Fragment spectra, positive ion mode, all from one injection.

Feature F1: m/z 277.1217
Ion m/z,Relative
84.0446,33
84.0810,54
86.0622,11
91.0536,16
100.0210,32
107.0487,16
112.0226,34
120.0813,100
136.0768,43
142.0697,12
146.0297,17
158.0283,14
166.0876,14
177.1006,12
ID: By mass alone: 120.0813 C8H10N+, 91.0536 C7H7+, 84.0810 C5H10N+, 84.0446 C4H6NO+. Possible markers: 120.0813 (phenylalanine immonium), 91.0536 (benzyl or tropylium), 84.0810 (lysine or pipecolate immonium). tR 2.1 min.

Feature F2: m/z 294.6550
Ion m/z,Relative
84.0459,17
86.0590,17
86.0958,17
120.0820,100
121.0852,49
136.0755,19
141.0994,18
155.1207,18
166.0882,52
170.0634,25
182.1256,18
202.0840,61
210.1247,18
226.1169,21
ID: By mass alone: 86.0958 C5H12N+. Possible markers: 86.0958 (leucine or isoleucine immonium). tR 2.1 min.

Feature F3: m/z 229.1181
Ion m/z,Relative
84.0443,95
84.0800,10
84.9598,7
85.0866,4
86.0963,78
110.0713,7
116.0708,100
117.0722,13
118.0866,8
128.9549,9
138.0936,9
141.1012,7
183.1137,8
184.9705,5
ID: Ion C10H17N2O4+, likely [M+H]+ of C10H16N2O4; structure open. Class: Carboxylic acids and derivatives. (p = 0.77). tR 2.2 min.
Peak formulas, by exact mass: 84.0443 = C4H6NO+; 84.0800 = C5H10N+; 86.0963 = C5H12N+; 116.0708 = C5H10NO2+; 118.0866 = C5H12NO2+; 183.1137 = C9H15N2O2+

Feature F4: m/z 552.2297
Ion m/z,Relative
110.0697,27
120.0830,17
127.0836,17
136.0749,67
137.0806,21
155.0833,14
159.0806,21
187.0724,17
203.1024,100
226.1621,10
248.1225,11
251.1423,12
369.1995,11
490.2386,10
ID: Ion C24H34N5O10+, likely [M+H]+ of C24H33N5O10; structure open. Class: Polypeptides. A better scan would help confirm this. (p = 0.92). tR 2.2 min.
Peak formulas, by exact mass: 136.0749 = C8H10NO+; 159.0806 = C11H11O+; 187.0724 = C7H11N2O4+; 203.1024 = C8H15N2O4+; 248.1225 = C9H18N3O5+; 251.1423 = C18H19O+
Chance of each structure for C24H33N5O10 [M+H]+: CC(NC(=O)C(N)CC(=O)O)C(=O)NC(Cc1ccc(O)cc1)C(=O)N1CCCC1C(=O)NC(CO)C(=O)O: 0.49; none of these: 0.51

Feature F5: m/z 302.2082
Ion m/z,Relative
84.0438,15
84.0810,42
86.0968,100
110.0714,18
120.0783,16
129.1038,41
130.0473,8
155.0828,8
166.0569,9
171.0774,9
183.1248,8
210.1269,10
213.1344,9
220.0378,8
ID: Tentative composition C14H28N3O4+. A better scan would help confirm this. (p = 0.87). tR 2.2 min.
Peak formulas, by exact mass: 84.0438 = C4H6NO+; 84.0810 = C5H10N+; 86.0968 = C5H12N+; 110.0714 = C5H8N3+; 171.0774 = C7H11N2O3+
Chance of each structure for C14H27N3O4 [M+H]+: Ile-Gly-Ile, CCC(C)C(N)C(=O)NCC(=O)NC(C(=O)O)C(C)CC: 0.12; Ile-Leu-Gly, CCC(C)C(N)C(=O)NC(CC(C)C)C(=O)NCC(=O)O: 0.05; Ile-Ile-Gly, CCC(C)C(N)C(=O)NC(C(=O)NCC(=O)O)C(C)CC: 0.05; Leu-Ile-Gly, CCC(C)C(NC(=O)C(N)CC(C)C)C(=O)NCC(=O)O: 0.04; none of these: 0.74

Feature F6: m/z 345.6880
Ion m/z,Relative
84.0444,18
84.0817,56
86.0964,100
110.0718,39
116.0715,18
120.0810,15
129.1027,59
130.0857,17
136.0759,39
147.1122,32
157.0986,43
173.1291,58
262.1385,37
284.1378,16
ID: By mass alone: 136.0759 C8H10NO+, 129.1027 C6H13N2O+, 120.0810 C8H10N+, 116.0715 C5H10NO2+, 86.0964 C5H12N+, 84.0817 C5H10N+, 84.0444 C4H6NO+. Possible markers: 136.0759 (tyrosine immonium), 120.0810 (phenylalanine immonium), 86.0964 (leucine or isoleucine immonium). tR 2.2 min.

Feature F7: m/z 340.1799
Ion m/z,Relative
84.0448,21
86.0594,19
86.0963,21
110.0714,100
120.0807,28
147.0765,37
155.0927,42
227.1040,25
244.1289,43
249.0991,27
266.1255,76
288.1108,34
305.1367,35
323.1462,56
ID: By mass alone: 120.0807 C8H10N+, 86.0963 C5H12N+, 86.0594 C4H8NO+, 84.0448 C4H6NO+. Possible markers: 120.0807 (phenylalanine immonium), 86.0963 (leucine or isoleucine immonium), 84.0448 (glutamate or glutamine fragment). tR 2.2 min.

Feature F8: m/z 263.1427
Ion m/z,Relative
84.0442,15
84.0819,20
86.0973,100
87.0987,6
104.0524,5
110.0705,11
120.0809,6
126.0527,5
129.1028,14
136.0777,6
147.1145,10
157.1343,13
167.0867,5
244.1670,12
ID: Tentatively Leu-met, CSCCC(NC(=O)C(N)CC(C)C)C(=O)O or a related isomer (C11H22N2O3S, [M+H]+). Class: Carboxylic acids and derivatives. A better scan would help confirm this. (p = 0.54). tR 2.2 min.
Peak formulas, by exact mass: 84.0442 = C4H6NO+; 86.0973 = C5H12N+; 104.0524 = C4H10NS+; 120.0809 = C8H10N+; 129.1028 = C6H13N2O+; 157.1343 = C8H17N2O+

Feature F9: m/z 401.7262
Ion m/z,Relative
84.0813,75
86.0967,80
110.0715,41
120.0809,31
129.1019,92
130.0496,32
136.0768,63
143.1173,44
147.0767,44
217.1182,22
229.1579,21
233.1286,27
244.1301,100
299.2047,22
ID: By mass alone: 130.0496 C5H8NO3+, 120.0809 C8H10N+, 86.0967 C5H12N+, 84.0813 C5H10N+. Possible markers: 120.0809 (phenylalanine immonium), 86.0967 (leucine or isoleucine immonium), 84.0813 (lysine or pipecolate immonium). tR 2.3 min.

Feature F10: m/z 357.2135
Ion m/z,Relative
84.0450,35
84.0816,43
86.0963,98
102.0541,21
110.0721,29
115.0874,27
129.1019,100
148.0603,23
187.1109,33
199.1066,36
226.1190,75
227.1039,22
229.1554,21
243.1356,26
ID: Ion C16H29N4O5+, likely [M+H]+ of C16H28N4O5; structure open. (p = 0.89). tR 2.4 min.
Peak formulas, by exact mass: 84.0450 = C4H6NO+; 84.0816 = C5H10N+; 86.0963 = C5H12N+; 102.0541 = C4H8NO2+; 110.0721 = C5H8N3+; 115.0874 = C5H11N2O+; 129.1019 = C6H13N2O+; 148.0603 = C5H10NO4+; 187.1109 = C13H15O+; 199.1066 = C9H15N2O3+; 226.1190 = C10H16N3O3+; 227.1039 = C10H15N2O4+; 229.1554 = C11H21N2O3+; 243.1356 = C14H17N3O+•

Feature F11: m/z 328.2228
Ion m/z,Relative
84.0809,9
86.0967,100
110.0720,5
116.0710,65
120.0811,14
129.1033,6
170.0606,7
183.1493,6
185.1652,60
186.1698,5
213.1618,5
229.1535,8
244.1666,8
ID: Tentatively Ile-Val-Pro, CCC(C)C(N)C(=O)NC(C(=O)N1CCCC1C(=O)O)C(C)C or a related isomer (C16H29N3O4, [M+H]+). (p = 0.50). tR 2.4 min.
Peak formulas, by exact mass: 84.0809 = C5H10N+; 86.0967 = C5H12N+; 110.0720 = C5H8N3+; 116.0710 = C5H10NO2+; 120.0811 = C8H10N+; 170.0606 = C11H8NO+; 183.1493 = C10H19N2O+; 185.1652 = C10H21N2O+; 229.1535 = C11H21N2O3+
Chance of each structure for C16H29N3O4 [M+H]+: Val-Leu-Pro, CC(C)CC(NC(=O)C(N)C(C)C)C(=O)N1CCCC1C(=O)O: 0.04; Leu-Val-Pro, CC(C)CC(N)C(=O)NC(C(=O)N1CCCC1C(=O)O)C(C)C: 0.04; Val-Ile-Pro, CCC(C)C(NC(=O)C(N)C(C)C)C(=O)N1CCCC1C(=O)O: 0.03; Ile-Val-Pro, CCC(C)C(N)C(=O)NC(C(=O)N1CCCC1C(=O)O)C(C)C: 0.03; none of these: 0.86

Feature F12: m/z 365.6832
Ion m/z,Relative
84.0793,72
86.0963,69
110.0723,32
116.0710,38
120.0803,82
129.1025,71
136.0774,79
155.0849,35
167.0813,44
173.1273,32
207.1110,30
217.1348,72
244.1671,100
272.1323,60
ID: By mass alone: 155.0849 C12H11+, 129.1025 C6H13N2O+, 120.0803 C8H10N+, 116.0710 C5H10NO2+, 86.0963 C5H12N+. Possible markers: 120.0803 (phenylalanine immonium), 86.0963 (leucine or isoleucine immonium). tR 2.5 min.

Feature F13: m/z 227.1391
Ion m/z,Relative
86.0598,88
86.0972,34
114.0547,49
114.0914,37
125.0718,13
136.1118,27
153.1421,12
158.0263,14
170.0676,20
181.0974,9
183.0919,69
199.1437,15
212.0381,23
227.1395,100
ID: [M+H]+ of C11H18N2O3; probably cyclo(L-Leu-L-4-Hyp), CC(C)CC1NC(=O)C2CC(O)CN2C1=O or a near isomer. Class: Carboxylic acids and derivatives. (p = 0.81). tR 2.5 min.
Peak formulas, by exact mass: 86.0598 = C4H8NO+; 86.0972 = C5H12N+; 114.0547 = C5H8NO2+; 114.0914 = C6H12NO+; 125.0718 = C6H9N2O+; 136.1118 = C9H14N+; 170.0676 = C7H10N2O3+•; 181.0974 = C9H13N2O2+; 199.1437 = C10H19N2O2+; 227.1395 = precursor
Chance of each structure for C11H18N2O3 [M+H]+: cyclo(L-Leu-L-4-Hyp), CC(C)CC1NC(=O)C2CC(O)CN2C1=O: 0.25; CC(C)CC1NC(=O)C2C(O)CCN2C1=O: 0.13; CCC(C)C1NC(=O)C2CC(O)CN2C1=O: 0.05; none of these: 0.57

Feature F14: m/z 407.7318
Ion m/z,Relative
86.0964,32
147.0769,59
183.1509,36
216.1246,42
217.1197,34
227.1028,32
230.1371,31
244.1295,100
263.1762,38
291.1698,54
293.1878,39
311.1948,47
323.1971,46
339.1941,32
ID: By mass alone: 86.0964 C5H12N+. Possible markers: 86.0964 (leucine or isoleucine immonium). tR 2.5 min.

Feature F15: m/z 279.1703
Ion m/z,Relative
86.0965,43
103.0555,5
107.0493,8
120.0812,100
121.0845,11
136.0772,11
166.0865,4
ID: Tentatively H-Phe-Leu-OH, CC(C)CC(NC(=O)C(N)Cc1ccccc1)C(=O)O or a related isomer (C15H22N2O3, [M+H]+). Class: Carboxylic acids and derivatives. (p = 0.54). tR 2.6 min.
Peak formulas, by exact mass: 86.0965 = C5H12N+; 107.0493 = C7H7O+; 120.0812 = C8H10N+; 166.0865 = C9H12NO2+

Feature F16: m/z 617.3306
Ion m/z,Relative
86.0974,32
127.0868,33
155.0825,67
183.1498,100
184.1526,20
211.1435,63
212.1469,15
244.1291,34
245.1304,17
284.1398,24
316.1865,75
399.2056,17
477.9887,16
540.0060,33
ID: Ion C30H45N6O8+, likely [M+H]+ of C30H44N6O8; structure open. Class: Polypeptides. (p = 0.79). tR 2.7 min.
Peak formulas, by exact mass: 127.0868 = C6H11N2O+; 183.1498 = C10H19N2O+; 211.1435 = C11H19N2O2+; 244.1291 = C10H18N3O4+; 284.1398 = C16H18N3O2+; 316.1865 = C14H26N3O5+; 399.2056 = C23H29NO5+•
Chance of each structure for C30H44N6O8 [M+H]+: CCC(C)C(NC(=O)C1CCCN1C(=O)C(Cc1ccccc1)NC(=O)C1CCCN1C(=O)CN)C(=O)NC(CO)C(=O)O (in silico): 0.08; CC(C)CC(NC(=O)C1CCCN1C(=O)C(Cc1ccccc1)NC(=O)C1CCCN1C(=O)CN)C(=O)NC(CO)C(=O)O (in silico): 0.05; none of these: 0.87

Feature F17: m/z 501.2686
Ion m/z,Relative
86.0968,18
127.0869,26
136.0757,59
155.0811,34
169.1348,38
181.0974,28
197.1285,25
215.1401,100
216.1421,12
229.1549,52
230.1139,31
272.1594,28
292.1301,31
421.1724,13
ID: By mass alone: 127.0869 C6H11N2O+, 86.0968 C5H12N+. Possible markers: 86.0968 (leucine or isoleucine immonium). tR 2.7 min.

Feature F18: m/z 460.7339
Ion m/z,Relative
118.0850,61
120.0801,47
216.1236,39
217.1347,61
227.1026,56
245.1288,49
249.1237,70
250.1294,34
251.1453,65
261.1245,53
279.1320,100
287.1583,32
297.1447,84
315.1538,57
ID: By mass alone: 120.0801 C8H10N+. Possible markers: 120.0801 (phenylalanine immonium). tR 2.7 min.

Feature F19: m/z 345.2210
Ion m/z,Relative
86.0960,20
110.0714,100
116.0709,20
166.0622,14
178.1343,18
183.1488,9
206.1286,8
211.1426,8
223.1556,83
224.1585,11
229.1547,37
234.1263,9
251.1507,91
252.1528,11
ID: Likely magnesium adduct ion: MgC13H34N2O5Na+. (p = 0.51). tR 2.7 min.

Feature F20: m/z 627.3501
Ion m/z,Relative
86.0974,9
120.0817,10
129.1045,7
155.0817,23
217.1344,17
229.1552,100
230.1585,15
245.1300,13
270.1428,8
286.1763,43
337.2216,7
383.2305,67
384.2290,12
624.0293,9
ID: Tentatively Isoleucine, L-prolyl-phenylalanyl-prolylglycyl-prolyl-, CCC(C)C(NC(=O)C1CCCN1C(=O)CNC(=O)C1CCCN1C(=O)C(Cc1ccccc1)NC(=O)C1CCCN1)C(=O)O or a related isomer (C32H46N6O7, [M+H]+). Class: Polypeptides. (p = 0.70). tR 2.8 min.
Peak formulas, by exact mass: 120.0817 = C8H10N+; 155.0817 = C7H11N2O2+; 217.1344 = C13H17N2O+; 229.1552 = C11H21N2O3+; 286.1763 = C13H24N3O4+; 384.2290 = C22H30N3O3+
Chance of each structure for C32H46N6O7 [M+H]+: Isoleucine, L-prolyl-phenylalanyl-prolylglycyl-prolyl-, CCC(C)C(NC(=O)C1CCCN1C(=O)CNC(=O)C1CCCN1C(=O)C(Cc1ccccc1)NC(=O)C1CCCN1)C(=O)O: 0.70; CC(C)CC(NC(=O)C1CCCN1C(=O)CNC(=O)C1CCCN1C(=O)C(Cc1ccccc1)NC(=O)C1CCCN1)C(=O)O (in silico): 0.03; none of these: 0.27

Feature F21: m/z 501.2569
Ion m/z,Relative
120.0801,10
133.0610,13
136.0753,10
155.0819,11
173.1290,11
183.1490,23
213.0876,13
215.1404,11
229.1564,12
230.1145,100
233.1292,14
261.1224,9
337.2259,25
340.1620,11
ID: By mass alone: 120.0801 C8H10N+. tR 2.8 min.

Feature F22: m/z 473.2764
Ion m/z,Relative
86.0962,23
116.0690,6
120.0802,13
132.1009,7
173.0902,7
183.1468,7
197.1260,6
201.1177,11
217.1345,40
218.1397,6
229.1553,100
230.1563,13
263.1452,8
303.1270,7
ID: Tentative composition C25H37N4O5+. (p = 0.56). tR 2.8 min.
Peak formulas, by exact mass: 86.0962 = C5H12N+; 120.0802 = C8H10N+; 217.1345 = C13H17N2O+; 229.1553 = C11H21N2O3+

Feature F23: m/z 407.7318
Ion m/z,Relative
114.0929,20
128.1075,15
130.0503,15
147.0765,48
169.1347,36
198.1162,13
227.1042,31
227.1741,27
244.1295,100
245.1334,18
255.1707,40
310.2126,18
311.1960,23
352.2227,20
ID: By mass alone: 147.0765 C5H11N2O3+, 130.0503 C5H8NO3+, 128.1075 C7H14NO+. tR 2.8 min.

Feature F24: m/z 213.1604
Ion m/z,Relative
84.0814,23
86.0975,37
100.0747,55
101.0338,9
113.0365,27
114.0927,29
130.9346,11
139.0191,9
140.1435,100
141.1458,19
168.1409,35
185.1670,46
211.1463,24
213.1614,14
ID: Composition C11H21N2O2+; not identified further. tR 2.9 min.

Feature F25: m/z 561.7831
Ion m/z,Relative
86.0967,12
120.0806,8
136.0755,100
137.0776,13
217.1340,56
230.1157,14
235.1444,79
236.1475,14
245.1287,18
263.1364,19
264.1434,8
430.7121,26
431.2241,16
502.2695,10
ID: By mass alone: 120.0806 C8H10N+, 86.0967 C5H12N+. tR 2.9 min.

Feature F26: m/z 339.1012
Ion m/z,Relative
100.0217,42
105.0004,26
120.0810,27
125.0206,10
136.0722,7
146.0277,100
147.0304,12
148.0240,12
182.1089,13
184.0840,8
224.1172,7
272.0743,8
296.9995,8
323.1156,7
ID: Ion C15H19N2O5S+, likely [M+H]+ of C15H18N2O5S; structure open. A better scan would help confirm this. (p = 0.79). tR 2.9 min.
Peak formulas, by exact mass: 100.0217 = C4H6NS+; 105.0004 = C3H5O2S+; 120.0810 = C8H10N+; 146.0277 = C5H8NO2S+; 148.0240 = C4H6NO5+; 182.1089 = C14H14+•

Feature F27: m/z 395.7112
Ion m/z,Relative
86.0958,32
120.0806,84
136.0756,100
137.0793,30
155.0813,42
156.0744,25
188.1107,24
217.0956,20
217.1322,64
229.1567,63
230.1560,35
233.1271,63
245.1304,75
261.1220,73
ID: By mass alone: 120.0806 C8H10N+, 86.0958 C5H12N+. Possible markers: 120.0806 (phenylalanine immonium), 86.0958 (leucine or isoleucine immonium). tR 3.0 min.

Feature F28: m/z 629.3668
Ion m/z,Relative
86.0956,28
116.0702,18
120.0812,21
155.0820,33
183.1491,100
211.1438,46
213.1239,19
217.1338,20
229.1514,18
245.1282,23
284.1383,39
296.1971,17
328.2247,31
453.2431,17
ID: Tentative composition C32H49N6O7+. A better scan would help confirm this. (p = 0.77). tR 3.0 min.
Peak formulas, by exact mass: 86.0956 = C5H12N+; 116.0702 = C5H10NO2+; 120.0812 = C8H10N+; 155.0820 = C7H11N2O2+; 183.1491 = C10H19N2O+; 211.1438 = C11H19N2O2+; 213.1239 = C10H17N2O3+; 217.1338 = C13H17N2O+; 245.1282 = C14H17N2O2+; 284.1383 = C16H18N3O2+; 296.1971 = C15H26N3O3+
Chance of each structure for C32H48N6O7 [M+H]+: CCC(C)C(NC(=O)C1CCCN1C(=O)C(Cc1ccccc1)NC(=O)C1CCCN1C(=O)CN)C(=O)NC(C(=O)O)C(C)C: 0.15; none of these: 0.85

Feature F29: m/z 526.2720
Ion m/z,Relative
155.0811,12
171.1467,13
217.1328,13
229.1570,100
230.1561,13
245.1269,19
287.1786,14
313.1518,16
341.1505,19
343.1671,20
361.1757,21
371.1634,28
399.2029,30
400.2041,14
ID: Unassigned. tR 3.0 min.

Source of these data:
Organism or sample type: Gardnerella vaginalis
Acquired on: maXis
Sample: method: polar C18 reverse phase, positive ESI, maXis Q-ToF; material: bacterial culture; time: 72 h anaerobic incubation; medium: reinforced clostridial medium with bile salts; extract: methanol; strain: Gardnerella vaginalis JCP7672
Data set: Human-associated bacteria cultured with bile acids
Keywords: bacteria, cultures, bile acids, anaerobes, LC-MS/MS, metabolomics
